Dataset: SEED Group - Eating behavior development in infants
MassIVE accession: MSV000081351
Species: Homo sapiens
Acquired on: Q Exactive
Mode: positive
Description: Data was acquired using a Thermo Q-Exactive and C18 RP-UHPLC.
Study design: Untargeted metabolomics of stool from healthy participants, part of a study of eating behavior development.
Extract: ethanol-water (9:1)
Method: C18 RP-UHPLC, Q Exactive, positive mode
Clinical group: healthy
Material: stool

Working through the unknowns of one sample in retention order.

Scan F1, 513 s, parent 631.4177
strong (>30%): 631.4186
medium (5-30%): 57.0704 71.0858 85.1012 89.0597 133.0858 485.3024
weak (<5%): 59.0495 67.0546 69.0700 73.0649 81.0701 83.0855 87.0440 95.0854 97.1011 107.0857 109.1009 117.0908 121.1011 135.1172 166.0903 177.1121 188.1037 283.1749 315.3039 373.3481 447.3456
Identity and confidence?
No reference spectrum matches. Tentative formulas, best first: C37H59O8+, score 0.18. Fragments with one fitting formula: 97.1011 C7H13+, 95.0854 C7H11+, 89.0597 C4H9O2+, 87.0440 C4H7O2+, 85.1012 C6H13+, 71.0858 C5H11+, 59.0495 C3H7O+, 57.0704 C4H9+. Possible markers: 89.0597 (polyethylene glycol unit).

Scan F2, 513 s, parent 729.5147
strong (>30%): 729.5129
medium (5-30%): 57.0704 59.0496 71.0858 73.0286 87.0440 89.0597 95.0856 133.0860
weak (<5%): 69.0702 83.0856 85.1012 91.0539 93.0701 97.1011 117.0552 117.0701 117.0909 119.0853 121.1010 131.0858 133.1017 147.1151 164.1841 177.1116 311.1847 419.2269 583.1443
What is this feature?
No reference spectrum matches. Tentative formulas, best first: C40H73O11+, score 0.54. Top candidate: [M+H]+ of C40H72O11. Fragments with one fitting formula: 95.0856 C7H11+, 89.0597 C4H9O2+, 87.0440 C4H7O2+, 85.1012 C6H13+, 73.0286 C3H5O2+, 71.0858 C5H11+, 59.0496 C3H7O+, 57.0704 C4H9+. Possible markers: 89.0597 (polyethylene glycol unit).

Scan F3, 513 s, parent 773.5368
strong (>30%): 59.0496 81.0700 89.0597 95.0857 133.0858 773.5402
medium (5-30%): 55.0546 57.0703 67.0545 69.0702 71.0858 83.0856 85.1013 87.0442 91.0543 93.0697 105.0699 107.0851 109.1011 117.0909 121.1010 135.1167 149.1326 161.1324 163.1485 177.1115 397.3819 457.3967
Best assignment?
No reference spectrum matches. No confident formula. Fragments with one fitting formula: 117.0909 C6H13O2+, 95.0857 C7H11+, 89.0597 C4H9O2+, 87.0442 C4H7O2+, 81.0700 C6H9+, 67.0545 C5H7+, 59.0496 C3H7O+, 57.0703 C4H9+. Possible markers: 89.0597 (polyethylene glycol unit).

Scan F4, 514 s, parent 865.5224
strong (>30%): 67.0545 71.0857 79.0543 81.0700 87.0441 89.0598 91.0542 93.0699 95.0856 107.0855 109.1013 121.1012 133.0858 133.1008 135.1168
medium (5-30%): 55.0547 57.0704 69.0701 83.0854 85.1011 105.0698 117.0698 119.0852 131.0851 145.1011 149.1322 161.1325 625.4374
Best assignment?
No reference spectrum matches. No confident formula. Fragments with one fitting formula: 121.1012 C9H13+, 107.0855 C8H11+, 95.0856 C7H11+, 93.0699 C7H9+, 89.0598 C4H9O2+, 87.0441 C4H7O2+, 81.0700 C6H9+, 67.0545 C5H7+. Possible markers: 89.0598 (polyethylene glycol unit).

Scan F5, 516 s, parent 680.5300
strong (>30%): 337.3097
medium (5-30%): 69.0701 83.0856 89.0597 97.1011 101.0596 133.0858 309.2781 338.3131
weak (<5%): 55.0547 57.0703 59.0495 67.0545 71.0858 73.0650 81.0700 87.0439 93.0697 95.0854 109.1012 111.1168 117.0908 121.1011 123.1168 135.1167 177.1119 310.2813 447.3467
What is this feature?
Likely formula C36H70O10 ([M+NH4]+, ion C36H74NO10+).
Chance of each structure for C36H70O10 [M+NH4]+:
- CCCCCCCCC=CCCCCCCCCCC(=O)OCCOCCOCCOCCOCCOCCOCCOCCO (in silico): 0.15
- CC(=CC(=O)OCCOCCOCCOCCOCCOCCOCCOCCO)CCCC(C)CCCC(C)CCCC(C)C (in silico): 0.03
- not listed: 0.82

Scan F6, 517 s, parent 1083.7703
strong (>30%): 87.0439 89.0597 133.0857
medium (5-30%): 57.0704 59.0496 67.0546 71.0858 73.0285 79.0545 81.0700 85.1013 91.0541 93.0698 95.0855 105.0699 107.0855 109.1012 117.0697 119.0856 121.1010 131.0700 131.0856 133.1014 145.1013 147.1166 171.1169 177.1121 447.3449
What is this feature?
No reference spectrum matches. No confident formula. Fragments with one fitting formula: 131.0856 C10H11+, 105.0699 C8H9+, 93.0698 C7H9+, 91.0541 C7H7+, 89.0597 C4H9O2+, 87.0439 C4H7O2+, 85.1013 C6H13+, 71.0858 C5H11+. Possible markers: 91.0541 (benzyl or tropylium), 89.0597 (polyethylene glycol unit).

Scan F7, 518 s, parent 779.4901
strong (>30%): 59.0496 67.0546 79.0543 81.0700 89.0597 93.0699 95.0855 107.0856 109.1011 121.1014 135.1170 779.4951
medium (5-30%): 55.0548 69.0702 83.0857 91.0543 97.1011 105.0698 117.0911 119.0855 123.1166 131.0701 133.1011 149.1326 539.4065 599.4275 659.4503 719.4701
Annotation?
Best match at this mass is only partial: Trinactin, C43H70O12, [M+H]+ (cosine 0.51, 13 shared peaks). No confident formula. Neutral losses: C2H4O2 to 719.4701, C6H12O6 to 599.4275. Fragments with one fitting formula: 121.1014 C9H13+, 109.1011 C8H13+, 107.0856 C8H11+, 95.0855 C7H11+, 93.0699 C7H9+, 81.0700 C6H9+, 67.0546 C5H7+, 59.0496 C3H7O+.

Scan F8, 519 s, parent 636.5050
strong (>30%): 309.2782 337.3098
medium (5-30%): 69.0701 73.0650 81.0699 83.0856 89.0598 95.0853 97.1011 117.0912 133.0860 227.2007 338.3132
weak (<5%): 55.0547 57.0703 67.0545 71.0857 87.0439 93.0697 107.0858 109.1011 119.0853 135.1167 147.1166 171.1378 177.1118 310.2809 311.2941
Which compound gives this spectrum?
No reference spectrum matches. Tentative formulas, best first: C34H70NO9+, score 0.48. Fragments with one fitting formula: 117.0912 C6H13O2+, 97.1011 C7H13+, 95.0853 C7H11+, 89.0598 C4H9O2+, 83.0856 C6H11+, 81.0699 C6H9+, 73.0650 C4H9O+, 69.0701 C5H9+.

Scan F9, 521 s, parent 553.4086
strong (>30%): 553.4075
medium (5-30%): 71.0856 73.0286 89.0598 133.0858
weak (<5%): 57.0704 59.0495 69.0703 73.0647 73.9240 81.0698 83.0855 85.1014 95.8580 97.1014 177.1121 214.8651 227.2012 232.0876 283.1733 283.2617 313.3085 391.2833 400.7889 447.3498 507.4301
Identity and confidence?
Tentative composition C30H58NaO7+. Another ion of the same compound would help confirm this.

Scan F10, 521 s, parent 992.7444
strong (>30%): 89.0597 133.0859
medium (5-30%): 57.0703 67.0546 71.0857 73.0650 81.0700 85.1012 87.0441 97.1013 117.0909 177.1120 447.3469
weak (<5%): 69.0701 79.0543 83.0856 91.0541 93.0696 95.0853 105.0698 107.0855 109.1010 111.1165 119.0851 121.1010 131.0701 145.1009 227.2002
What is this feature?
Tentatively CCCCCCCCCCCCCCCCCCOCCOCCOCCOCCOCCOCCOCCOCCOCCOCCOCCOCCOCCOCCOCCOCCO or a related isomer (C50H102O17, [M+NH4]+).
Chance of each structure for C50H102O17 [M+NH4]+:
- CCCCCCCCCCCCCCCCCCOCCOCCOCCOCCOCCOCCOCCOCCOCCOCCOCCOCCOCCOCCOCCOCCO: 0.60
- not listed: 0.40

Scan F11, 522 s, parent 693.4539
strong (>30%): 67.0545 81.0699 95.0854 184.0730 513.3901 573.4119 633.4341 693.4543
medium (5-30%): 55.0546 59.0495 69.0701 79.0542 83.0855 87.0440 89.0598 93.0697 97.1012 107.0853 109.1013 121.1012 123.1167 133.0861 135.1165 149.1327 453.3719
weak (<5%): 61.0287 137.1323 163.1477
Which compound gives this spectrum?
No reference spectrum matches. Tentative formulas, best first: C37H66NaO10+, score 0.10. Neutral losses: C2H4O2 to 633.4341, C6H12O6 to 513.3901. Fragments with one fitting formula: 121.1012 C9H13+, 109.1013 C8H13+, 107.0853 C8H11+, 95.0854 C7H11+, 89.0598 C4H9O2+, 81.0699 C6H9+, 67.0545 C5H7+, 59.0495 C3H7O+. Possible markers: 89.0598 (polyethylene glycol unit).

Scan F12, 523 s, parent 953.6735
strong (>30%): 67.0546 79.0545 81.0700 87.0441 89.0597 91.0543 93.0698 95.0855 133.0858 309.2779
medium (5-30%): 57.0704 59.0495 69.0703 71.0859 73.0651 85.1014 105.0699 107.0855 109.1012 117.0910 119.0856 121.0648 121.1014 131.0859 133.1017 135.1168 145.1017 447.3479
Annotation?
Likely formula C48H98O16 ([M+Na]+, ion C48H98NaO16+). Another ion of the same compound would help confirm this.

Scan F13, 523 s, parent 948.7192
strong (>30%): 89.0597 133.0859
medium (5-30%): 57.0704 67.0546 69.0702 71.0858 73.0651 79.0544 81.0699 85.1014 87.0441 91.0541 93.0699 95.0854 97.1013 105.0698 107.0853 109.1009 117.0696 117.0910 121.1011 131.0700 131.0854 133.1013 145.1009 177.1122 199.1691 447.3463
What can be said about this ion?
Likely formula C48H98O16 ([M+NH4]+, ion C48H102NO16+). This scan alone may not settle the call.
Chance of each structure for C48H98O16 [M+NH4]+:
- CCCCCCCCCCCCCCCCCCOCCOCCOCCOCCOCCOCCOCCOCCOCCOCCOCCOCCOCCOCCOCCO: 0.35
- not listed: 0.65

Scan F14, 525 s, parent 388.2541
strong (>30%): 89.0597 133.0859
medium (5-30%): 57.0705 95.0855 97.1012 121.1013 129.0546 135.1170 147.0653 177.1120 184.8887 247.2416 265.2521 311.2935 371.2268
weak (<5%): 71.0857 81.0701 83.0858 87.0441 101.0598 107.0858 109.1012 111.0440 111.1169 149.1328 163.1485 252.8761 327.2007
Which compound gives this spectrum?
Likely Octaethylene glycol, OCCOCCOCCOCCOCCOCCOCCOCCO (C16H34O9, [M+NH4]+).
Chance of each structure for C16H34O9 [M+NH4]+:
- Octaethylene glycol, OCCOCCOCCOCCOCCOCCOCCOCCO: 0.86
- not listed: 0.14

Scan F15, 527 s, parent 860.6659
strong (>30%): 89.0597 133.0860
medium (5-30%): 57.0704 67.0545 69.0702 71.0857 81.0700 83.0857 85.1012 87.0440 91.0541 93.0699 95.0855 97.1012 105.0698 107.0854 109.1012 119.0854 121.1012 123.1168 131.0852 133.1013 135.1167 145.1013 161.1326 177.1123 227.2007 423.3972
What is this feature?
Main product ions: 423.3972 C31H51+, 95.0855 C7H11+, 89.0597 C4H9O2+, 71.0857 C5H11+. Tentative composition C44H94NO14+.
Chance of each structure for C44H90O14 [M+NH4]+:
- CCCCCCCCCCCCCCCCCCOCCOCCOCCOCCOCCOCCOCCOCCOCCOCCOCCOCCOCCO: 0.29
- not listed: 0.71

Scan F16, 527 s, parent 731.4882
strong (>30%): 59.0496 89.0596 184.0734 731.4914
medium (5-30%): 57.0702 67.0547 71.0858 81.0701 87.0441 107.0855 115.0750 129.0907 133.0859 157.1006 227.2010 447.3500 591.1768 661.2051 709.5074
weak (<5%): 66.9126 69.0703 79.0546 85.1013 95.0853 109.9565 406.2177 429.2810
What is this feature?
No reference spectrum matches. No confident formula. Fragments with one fitting formula: 157.1006 C12H13+, 129.0907 C7H13O2+, 115.0750 C6H11O2+, 89.0596 C4H9O2+, 87.0441 C4H7O2+, 81.0701 C6H9+, 59.0496 C3H7O+, 57.0702 C4H9+. Possible markers: 89.0596 (polyethylene glycol unit).

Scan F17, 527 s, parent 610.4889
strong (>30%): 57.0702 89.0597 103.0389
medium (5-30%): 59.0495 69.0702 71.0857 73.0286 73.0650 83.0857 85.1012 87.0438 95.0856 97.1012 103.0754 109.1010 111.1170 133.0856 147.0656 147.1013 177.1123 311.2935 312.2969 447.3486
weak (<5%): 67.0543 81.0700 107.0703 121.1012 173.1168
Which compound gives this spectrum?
Peaks explained: 103.0389 C4H7O3+, 71.0857 C5H11+, 57.0702 C4H9+. [M+NH4]+ of C32H64O9; probably CCCCCCCCCCCCCCCCCCOCCOCCOCCOCCOCCOCCOCC(=O)O or a near isomer.
Chance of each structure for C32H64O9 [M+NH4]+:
- CCCCCCCCCCCCCCCCCCOCCOCCOCCOCCOCCOCCOCC(=O)O: 0.71
- not listed: 0.29

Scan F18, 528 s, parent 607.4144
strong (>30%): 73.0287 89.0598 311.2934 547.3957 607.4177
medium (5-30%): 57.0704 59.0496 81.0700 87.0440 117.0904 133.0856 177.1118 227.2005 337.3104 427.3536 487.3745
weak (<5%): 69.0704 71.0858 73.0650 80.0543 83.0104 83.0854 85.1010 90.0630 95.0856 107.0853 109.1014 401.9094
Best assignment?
Peaks explained: 547.3957 C31H56NaO6+, 311.2934 C20H39O2+, 73.0287 C3H5O2+. Likely formula C33H60O8 ([M+Na]+, ion C33H60NaO8+).

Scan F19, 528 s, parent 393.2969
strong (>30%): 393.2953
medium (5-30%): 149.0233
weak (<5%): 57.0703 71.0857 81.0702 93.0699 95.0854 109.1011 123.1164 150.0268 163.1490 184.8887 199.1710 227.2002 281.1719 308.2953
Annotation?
Fragment formulas: 281.1719 C14H26NaO4+, 227.2002 C14H27O2+, 109.1011 C8H13+, 95.0854 C7H11+, 81.0702 C6H9+, 57.0703 C4H9+. Likely formula C22H42O4 ([M+Na]+, ion C22H42NaO4+).
Chance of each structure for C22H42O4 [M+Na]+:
- Di(2-ethylhexyl) adipate, CCCCC(CC)COC(=O)CCCCC(=O)OCC(CC)CCCC: 0.30
- Dioctyl adipate, CCCCCCCCOC(=O)CCCCC(=O)OCCCCCCCC: 0.13
- bis(6-methylheptyl) hexanedioate, CC(C)CCCCCOC(=O)CCCCC(=O)OCCCCCC(C)C: 0.04
- not listed: 0.53
